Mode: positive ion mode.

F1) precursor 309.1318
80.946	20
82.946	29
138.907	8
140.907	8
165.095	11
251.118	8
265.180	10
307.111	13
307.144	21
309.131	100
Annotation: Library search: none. No formula scored well. Retention 14.3 min.

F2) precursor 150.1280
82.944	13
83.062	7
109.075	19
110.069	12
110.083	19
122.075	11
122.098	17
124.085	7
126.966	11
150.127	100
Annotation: Tentative composition C10H16N+. Retention 14.5 min.

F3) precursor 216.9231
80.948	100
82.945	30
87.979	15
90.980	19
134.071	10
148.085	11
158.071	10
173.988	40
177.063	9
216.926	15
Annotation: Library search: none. No formula scored well. Retention 14.5 min.

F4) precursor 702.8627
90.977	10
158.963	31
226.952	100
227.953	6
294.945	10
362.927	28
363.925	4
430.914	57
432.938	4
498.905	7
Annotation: Reads as salt cluster ion (C10H6O16F6Na9+). Retention 14.6 min.

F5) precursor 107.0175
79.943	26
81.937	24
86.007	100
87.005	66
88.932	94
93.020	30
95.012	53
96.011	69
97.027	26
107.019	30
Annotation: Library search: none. No formula scored well. Retention 15.0 min.

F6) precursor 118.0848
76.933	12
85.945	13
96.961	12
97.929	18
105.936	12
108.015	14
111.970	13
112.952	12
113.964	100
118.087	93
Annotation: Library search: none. No formula scored well. Retention 15.0 min.

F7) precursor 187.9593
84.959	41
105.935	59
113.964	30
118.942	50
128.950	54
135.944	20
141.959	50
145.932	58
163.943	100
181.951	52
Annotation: Likely inorganic or metal-containing ion. Retention 15.0 min.

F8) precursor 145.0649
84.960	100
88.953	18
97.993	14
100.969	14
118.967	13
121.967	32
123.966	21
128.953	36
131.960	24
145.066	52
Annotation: Tentative composition C10H9O+. Some main peaks are unassigned, so the spectrum may be mixed. Retention 15.0 min.

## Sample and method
Acquired on: maXis 4G
Run type: blank
Project: Nobel twin study blood plasma
